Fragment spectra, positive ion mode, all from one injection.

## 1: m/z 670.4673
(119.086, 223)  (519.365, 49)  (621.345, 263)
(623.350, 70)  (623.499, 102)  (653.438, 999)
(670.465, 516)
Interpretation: Likely formula C40H60O7 ([M+NH4]+, ion C40H64NO7+). (p = 0.76). RT = 320 s.
Chance of each structure for C40H60O7 [M+NH4]+: 30% CCCCCCCCCCCCCCCCCC(=O)OCC(O)C1OC(c2ccc(C)cc2)OC2COC(c3ccc(C)cc3)OC21; 3% CCCCCCCCCCCCCCCCCC(=O)OCC(O)C1OC(c2ccc(C)c(C)c2)OC2COC(c3ccccc3)OC21 (in silico); 3% CCCCCCCCCCCCCCCC(=O)OCC(O)C1OC(c2ccc(CC)cc2)OC2COC(c3ccc(CC)cc3)OC21 (in silico); 64% not listed
Peaks: 670.465 precursor; 653.438 C40H61O7+ (loss of NH3); 119.086 C9H11+

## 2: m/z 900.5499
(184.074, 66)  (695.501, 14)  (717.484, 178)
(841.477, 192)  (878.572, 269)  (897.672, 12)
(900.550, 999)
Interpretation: Tentative composition C52H80NNaO8P+. (p = 0.78). RT = 326 s.
Peaks: 900.550 precursor; 841.477 C49H71NaO8P+ (loss of C3H9N)

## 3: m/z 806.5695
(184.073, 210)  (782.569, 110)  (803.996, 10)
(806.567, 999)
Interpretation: Likely formula C46H80NO8P ([M+H]+, ion C46H81NO8P+). (p = 0.84). RT = 352 s.
Peaks: 806.567 precursor; 184.073 C5H15NO4P+

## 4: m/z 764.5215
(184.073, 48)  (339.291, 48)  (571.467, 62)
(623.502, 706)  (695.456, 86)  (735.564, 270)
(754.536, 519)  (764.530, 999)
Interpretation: Tentative composition C43H75NO8P+. RT = 359 s

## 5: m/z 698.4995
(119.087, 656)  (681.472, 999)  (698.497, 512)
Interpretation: Tentative composition C42H68NO7+. (p = 0.58). RT = 366 s.
Chance of each structure for C42H64O7 [M+NH4]+: 14% CCCCCCCCCCCCCCCCCC(=O)OCC(O)C1OC(c2ccc(C)c(C)c2)OC2COC(c3ccc(C)c(C)c3)OC21; 86% not listed
Peaks: 698.497 precursor; 681.472 C42H65O7+ (loss of NH3); 119.087 C9H11+

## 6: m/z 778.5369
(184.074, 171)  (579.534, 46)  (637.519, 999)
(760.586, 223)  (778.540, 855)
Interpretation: Composition C44H77NO8P+; not identified further. RT = 393 s

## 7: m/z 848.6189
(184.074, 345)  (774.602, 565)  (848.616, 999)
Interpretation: Tentative composition C49H87NO8P+. A better scan would help confirm this. RT = 413 s

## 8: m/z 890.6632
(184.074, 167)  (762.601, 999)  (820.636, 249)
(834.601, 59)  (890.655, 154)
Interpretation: Likely formula C52H92NO8P ([M+H]+, ion C52H93NO8P+). (p = 0.70). RT = 424 s.
Peaks: 890.655 precursor; 834.601 C48H85NO8P+ (loss of C4H8); 184.074 C5H15NO4P+

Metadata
Sample origin: Mus musculus
Method: QTOF positive mode
Material: retinal tissue
Time: 1 year old
Sex: male
Dataset: Metabolomics Workbench ST000681 - GNPS - Retinal tissue knockout to study efflux of cholesterol (AGCA1/G1 double KO - TY and LysM cre)
Keywords: Metabolomics Workbench, ST000681, MS analysis
Accession: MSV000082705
